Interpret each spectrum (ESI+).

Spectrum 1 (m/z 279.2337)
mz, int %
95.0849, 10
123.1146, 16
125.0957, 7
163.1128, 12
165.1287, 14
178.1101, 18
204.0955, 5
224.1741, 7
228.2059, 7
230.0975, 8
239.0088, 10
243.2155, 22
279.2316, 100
Composition C18H31O2+; not identified further. A better scan would help confirm this. Retention 555 s.

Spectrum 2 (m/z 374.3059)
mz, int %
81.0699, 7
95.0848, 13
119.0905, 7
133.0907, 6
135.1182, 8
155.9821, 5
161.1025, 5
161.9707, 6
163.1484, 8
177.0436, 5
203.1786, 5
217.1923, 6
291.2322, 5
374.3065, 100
Ion formula probably C24H40NO2+. Retention 559 s.

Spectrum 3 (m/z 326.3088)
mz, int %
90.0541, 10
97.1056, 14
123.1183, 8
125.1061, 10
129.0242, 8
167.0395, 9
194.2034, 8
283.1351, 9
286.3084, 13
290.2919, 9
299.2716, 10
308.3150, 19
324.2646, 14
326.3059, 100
Composition C20H40NO2+; not identified further. A better scan would help confirm this. Retention 561 s.

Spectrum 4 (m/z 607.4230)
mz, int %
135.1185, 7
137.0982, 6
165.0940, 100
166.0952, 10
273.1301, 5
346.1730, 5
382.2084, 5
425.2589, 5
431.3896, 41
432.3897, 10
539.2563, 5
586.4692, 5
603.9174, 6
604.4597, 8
Composition C35H59O8+; not identified further. Much of the strong signal is not assigned to this ion. Retention 564 s.

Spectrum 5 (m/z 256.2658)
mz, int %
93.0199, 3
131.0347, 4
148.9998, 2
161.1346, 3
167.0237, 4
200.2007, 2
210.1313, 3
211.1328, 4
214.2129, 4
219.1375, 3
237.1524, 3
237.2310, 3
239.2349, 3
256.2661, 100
Ion formula probably C16H34NO+. A better scan would help confirm this. Retention 565 s.

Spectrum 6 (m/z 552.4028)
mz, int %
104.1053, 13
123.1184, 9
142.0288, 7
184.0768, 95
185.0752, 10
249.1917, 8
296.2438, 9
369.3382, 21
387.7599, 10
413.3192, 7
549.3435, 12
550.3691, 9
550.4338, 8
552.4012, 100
Ion C28H59NO7P+, likely [M+H]+ of C28H58NO7P; structure open. Class: Glycerophospholipids. Retention 565 s.
Assigned peaks: m/z 104.1053 C5H14NO+ | m/z 123.1184 C9H15+ | m/z 184.0768 C12H10NO+ | m/z 369.3382 C23H45O3+ (C5H14NO4P lost) | m/z 552.4012 C28H59NO7P+ precursor

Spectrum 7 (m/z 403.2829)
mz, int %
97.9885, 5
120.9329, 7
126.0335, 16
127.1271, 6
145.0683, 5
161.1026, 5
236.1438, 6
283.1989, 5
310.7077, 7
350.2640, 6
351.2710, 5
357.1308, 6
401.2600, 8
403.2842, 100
Composition C23H40NaO4+; not identified further. This ion alone may not settle the call. Retention 566 s.

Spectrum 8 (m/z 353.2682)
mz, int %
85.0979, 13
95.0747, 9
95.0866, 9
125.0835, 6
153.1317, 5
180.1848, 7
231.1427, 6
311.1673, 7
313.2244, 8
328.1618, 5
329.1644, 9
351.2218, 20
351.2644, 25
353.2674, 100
Ion formula probably C21H37O4+. A better scan would help confirm this. Retention 569 s.

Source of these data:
Organism or sample type: Mus musculus
Acquired on: maXis
Preparation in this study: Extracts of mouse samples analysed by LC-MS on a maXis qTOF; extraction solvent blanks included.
This injection: genotype: Cd8a knockout; model: MUP-uPA
Dataset: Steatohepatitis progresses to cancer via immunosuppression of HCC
Keywords: HCC, NAFLD, NASH
